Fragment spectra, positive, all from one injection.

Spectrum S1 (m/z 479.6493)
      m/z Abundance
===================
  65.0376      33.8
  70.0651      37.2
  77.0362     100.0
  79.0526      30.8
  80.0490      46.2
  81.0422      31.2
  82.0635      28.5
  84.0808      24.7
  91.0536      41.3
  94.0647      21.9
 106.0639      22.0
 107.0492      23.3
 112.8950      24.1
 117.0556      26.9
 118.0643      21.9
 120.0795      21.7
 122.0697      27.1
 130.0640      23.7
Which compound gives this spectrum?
Low-mass fragments fit 107.0492 C7H7O+, 84.0808 C5H10N+, 70.0651 C4H8N+. Commonly read as 84.0808 (lysine or pipecolate immonium), 70.0651 (proline immonium), though other structures fit. RT = 1.4 min

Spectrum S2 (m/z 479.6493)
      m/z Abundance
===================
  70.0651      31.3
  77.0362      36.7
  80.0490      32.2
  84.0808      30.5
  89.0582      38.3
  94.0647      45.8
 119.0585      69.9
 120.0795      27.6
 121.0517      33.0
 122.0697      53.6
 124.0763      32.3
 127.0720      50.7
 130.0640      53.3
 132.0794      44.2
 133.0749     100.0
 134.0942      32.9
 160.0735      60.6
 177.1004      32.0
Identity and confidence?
Low-mass fragments fit 84.0808 C5H10N+, 70.0651 C4H8N+. Commonly read as 84.0808 (lysine or pipecolate immonium), 70.0651 (proline immonium), though other structures fit. RT = 1.4 min

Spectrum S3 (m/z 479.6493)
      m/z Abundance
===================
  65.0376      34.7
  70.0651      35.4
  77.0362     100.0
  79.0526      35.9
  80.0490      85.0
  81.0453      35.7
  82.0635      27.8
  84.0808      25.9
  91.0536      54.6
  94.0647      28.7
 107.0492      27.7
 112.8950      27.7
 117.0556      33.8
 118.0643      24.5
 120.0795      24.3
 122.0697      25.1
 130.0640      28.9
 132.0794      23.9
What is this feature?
Low-mass fragments fit 107.0492 C7H7O+, 84.0808 C5H10N+, 70.0651 C4H8N+. Commonly read as 84.0808 (lysine or pipecolate immonium), 70.0651 (proline immonium), though other structures fit. RT = 1.4 min

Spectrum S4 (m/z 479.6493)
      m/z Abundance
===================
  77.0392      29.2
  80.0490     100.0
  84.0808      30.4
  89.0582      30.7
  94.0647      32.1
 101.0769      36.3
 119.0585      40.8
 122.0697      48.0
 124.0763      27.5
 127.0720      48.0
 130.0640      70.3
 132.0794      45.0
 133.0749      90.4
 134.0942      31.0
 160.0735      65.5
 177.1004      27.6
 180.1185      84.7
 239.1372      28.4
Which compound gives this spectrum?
Low-mass fragments fit 84.0808 C5H10N+. Commonly read as 84.0808 (lysine or pipecolate immonium), though other structures fit. RT = 1.4 min

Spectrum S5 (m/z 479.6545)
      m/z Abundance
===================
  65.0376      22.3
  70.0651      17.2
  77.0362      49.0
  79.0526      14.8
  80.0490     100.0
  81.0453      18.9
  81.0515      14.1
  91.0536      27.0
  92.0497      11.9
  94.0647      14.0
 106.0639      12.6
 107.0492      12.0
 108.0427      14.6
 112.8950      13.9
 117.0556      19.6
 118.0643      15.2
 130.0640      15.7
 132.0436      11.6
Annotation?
Low-mass fragments fit 107.0492 C7H7O+, 92.0497 C6H6N+, 70.0651 C4H8N+. Commonly read as 70.0651 (proline immonium), though other structures fit. RT = 1.4 min

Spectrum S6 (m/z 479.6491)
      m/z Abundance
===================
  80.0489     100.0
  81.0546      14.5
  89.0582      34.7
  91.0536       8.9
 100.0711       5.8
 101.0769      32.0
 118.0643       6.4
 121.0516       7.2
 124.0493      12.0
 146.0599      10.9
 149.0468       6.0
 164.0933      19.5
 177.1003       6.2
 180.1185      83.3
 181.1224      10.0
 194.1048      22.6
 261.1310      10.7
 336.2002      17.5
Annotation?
Low-mass fragments fit 164.0933 C7H10N5+, 146.0599 C9H8NO+. RT = 1.7 min

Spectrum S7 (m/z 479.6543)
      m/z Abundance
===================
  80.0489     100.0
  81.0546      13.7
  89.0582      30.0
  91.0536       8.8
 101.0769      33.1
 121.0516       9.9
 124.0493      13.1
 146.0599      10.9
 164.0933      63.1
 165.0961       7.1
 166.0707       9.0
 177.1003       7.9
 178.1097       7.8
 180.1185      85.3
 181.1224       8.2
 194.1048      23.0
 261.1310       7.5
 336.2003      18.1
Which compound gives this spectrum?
Low-mass fragments fit 164.0933 C7H10N5+, 146.0599 C9H8NO+. RT = 1.7 min

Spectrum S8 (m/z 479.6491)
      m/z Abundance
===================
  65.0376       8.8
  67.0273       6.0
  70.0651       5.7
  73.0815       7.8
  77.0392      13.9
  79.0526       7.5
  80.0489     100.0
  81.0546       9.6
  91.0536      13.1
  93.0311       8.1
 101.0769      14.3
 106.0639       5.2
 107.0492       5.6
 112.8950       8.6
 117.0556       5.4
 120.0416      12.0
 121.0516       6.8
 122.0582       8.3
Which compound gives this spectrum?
Low-mass fragments fit 107.0492 C7H7O+, 70.0651 C4H8N+. RT = 1.7 min

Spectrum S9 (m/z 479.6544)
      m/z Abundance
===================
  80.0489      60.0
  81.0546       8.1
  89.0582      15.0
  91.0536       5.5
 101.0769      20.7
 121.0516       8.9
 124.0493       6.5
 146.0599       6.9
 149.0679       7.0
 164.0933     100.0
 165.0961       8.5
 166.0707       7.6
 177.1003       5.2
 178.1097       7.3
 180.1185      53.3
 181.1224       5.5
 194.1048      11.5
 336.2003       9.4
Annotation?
Low-mass fragments fit 164.0933 C7H10N5+, 146.0599 C9H8NO+. RT = 1.7 min

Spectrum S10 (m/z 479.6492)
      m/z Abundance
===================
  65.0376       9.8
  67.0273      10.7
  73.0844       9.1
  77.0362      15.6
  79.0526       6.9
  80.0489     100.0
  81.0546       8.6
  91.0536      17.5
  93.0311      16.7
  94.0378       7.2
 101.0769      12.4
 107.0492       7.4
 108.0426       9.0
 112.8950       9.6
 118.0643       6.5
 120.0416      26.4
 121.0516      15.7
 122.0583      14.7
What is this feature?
Low-mass fragments fit 107.0492 C7H7O+. RT = 1.7 min

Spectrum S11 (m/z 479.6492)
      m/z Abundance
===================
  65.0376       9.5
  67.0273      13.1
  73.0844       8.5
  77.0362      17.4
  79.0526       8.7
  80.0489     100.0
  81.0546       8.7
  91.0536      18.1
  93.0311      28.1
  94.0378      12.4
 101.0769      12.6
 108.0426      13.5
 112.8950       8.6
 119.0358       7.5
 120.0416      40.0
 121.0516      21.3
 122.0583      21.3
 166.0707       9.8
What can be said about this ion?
Unassigned. RT = 1.7 min

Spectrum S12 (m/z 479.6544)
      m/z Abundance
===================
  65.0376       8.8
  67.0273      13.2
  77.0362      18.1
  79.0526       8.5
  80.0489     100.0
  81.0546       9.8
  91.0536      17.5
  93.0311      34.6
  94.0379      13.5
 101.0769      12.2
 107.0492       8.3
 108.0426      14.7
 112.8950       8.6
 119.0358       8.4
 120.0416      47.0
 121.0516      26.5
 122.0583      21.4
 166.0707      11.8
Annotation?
Low-mass fragments fit 107.0492 C7H7O+. RT = 1.7 min

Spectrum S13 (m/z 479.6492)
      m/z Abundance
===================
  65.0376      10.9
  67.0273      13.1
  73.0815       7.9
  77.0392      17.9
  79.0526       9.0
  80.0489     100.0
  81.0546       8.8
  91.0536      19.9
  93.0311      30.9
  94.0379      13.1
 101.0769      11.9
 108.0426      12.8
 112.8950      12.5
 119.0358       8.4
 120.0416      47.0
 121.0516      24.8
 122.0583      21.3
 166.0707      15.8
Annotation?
Not annotated. RT = 1.7 min

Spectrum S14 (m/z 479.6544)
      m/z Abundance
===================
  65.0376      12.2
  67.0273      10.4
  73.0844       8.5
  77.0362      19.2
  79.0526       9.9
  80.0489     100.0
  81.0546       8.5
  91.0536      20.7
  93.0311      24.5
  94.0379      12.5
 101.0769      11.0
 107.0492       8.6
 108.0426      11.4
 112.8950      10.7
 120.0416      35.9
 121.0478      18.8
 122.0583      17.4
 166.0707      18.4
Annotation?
Low-mass fragments fit 107.0492 C7H7O+. RT = 1.7 min

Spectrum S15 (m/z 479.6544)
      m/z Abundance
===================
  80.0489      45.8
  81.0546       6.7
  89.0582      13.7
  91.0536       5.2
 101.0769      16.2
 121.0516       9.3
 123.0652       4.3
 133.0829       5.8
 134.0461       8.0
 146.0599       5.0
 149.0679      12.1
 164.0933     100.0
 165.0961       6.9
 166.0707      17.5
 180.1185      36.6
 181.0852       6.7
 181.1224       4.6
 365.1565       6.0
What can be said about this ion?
Low-mass fragments fit 164.0933 C7H10N5+, 134.0461 C5H4N5+. RT = 1.7 min

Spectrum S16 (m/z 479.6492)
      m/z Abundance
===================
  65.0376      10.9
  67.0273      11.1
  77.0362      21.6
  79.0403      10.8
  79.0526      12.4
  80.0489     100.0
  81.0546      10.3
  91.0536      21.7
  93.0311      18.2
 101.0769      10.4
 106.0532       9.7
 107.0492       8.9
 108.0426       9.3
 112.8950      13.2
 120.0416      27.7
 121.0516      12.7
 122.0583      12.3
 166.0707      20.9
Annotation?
Low-mass fragments fit 107.0492 C7H7O+. RT = 1.7 min

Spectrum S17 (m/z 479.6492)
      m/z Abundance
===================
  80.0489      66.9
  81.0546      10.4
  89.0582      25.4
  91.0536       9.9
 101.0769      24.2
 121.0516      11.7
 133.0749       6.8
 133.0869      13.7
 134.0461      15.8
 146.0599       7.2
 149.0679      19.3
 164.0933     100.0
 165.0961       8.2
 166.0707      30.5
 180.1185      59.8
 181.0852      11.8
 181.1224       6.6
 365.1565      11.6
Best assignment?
Low-mass fragments fit 164.0933 C7H10N5+, 146.0599 C9H8NO+, 134.0461 C5H4N5+. RT = 1.7 min

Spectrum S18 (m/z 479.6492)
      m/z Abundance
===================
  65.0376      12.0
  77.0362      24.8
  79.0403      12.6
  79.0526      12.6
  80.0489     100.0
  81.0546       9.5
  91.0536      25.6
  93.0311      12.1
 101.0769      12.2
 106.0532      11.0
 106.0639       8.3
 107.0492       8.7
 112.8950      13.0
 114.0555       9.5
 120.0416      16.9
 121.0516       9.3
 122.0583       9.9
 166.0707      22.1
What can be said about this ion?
Low-mass fragments fit 114.0555 C5H8NO2+, 107.0492 C7H7O+. RT = 1.7 min

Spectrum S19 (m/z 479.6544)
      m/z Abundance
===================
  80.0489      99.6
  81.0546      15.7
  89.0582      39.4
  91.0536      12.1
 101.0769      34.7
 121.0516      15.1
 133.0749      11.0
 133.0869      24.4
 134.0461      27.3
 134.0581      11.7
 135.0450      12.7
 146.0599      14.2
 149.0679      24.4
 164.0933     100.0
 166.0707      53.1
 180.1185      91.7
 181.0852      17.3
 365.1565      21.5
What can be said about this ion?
Low-mass fragments fit 164.0933 C7H10N5+, 146.0599 C9H8NO+, 134.0461 C5H4N5+. RT = 1.7 min

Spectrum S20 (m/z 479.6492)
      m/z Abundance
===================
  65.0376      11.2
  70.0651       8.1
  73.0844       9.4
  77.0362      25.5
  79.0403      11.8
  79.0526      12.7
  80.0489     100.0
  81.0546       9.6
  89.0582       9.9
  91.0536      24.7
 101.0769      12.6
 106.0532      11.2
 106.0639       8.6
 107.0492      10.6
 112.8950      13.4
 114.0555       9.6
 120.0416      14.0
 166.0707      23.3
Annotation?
Low-mass fragments fit 114.0555 C5H8NO2+, 107.0492 C7H7O+, 70.0651 C4H8N+. RT = 1.7 min

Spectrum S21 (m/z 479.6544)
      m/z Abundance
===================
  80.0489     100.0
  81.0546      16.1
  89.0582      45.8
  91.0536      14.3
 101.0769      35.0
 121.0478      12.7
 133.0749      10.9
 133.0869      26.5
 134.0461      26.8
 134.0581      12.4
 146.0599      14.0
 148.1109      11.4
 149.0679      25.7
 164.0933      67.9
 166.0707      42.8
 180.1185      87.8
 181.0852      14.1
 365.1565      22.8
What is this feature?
Low-mass fragments fit 164.0933 C7H10N5+, 146.0599 C9H8NO+, 134.0461 C5H4N5+. RT = 1.8 min

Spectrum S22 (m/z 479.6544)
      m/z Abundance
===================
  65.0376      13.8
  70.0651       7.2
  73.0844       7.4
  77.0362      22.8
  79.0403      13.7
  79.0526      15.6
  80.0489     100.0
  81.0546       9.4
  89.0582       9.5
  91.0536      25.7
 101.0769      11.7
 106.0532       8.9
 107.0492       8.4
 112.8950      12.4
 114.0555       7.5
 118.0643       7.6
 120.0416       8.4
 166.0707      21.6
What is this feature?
Low-mass fragments fit 114.0555 C5H8NO2+, 107.0492 C7H7O+, 70.0651 C4H8N+. RT = 1.8 min

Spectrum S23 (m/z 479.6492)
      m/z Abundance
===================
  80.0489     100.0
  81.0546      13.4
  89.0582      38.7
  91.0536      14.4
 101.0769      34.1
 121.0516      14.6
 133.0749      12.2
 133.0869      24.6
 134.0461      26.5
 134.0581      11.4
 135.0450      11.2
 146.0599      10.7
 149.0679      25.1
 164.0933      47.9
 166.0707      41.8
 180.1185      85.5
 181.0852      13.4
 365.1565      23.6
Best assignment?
Low-mass fragments fit 164.0933 C7H10N5+, 146.0599 C9H8NO+, 134.0461 C5H4N5+. RT = 1.8 min

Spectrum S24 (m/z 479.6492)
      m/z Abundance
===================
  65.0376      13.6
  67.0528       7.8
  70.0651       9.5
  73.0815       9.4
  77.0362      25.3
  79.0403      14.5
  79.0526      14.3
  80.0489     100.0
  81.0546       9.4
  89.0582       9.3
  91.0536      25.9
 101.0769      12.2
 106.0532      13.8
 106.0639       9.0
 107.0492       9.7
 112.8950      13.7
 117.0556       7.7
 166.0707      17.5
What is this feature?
Low-mass fragments fit 107.0492 C7H7O+, 70.0651 C4H8N+. RT = 1.8 min

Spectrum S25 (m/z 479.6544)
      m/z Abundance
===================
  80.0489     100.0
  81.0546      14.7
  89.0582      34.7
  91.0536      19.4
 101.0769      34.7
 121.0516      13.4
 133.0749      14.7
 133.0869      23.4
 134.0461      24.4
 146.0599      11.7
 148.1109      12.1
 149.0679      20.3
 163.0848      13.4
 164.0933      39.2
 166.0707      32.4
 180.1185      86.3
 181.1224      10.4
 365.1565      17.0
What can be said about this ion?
Low-mass fragments fit 164.0933 C7H10N5+, 146.0599 C9H8NO+, 134.0461 C5H4N5+. RT = 1.8 min

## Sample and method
Organism listed for the study: Water
Study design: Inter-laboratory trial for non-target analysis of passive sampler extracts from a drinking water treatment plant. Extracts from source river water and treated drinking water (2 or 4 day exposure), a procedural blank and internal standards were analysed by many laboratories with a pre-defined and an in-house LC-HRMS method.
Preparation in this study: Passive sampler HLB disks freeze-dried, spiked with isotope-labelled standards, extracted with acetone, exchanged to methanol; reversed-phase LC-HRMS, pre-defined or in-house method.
Material: river water passive sampler extract
Method: in-house method, reversed-phase LC-HRMS
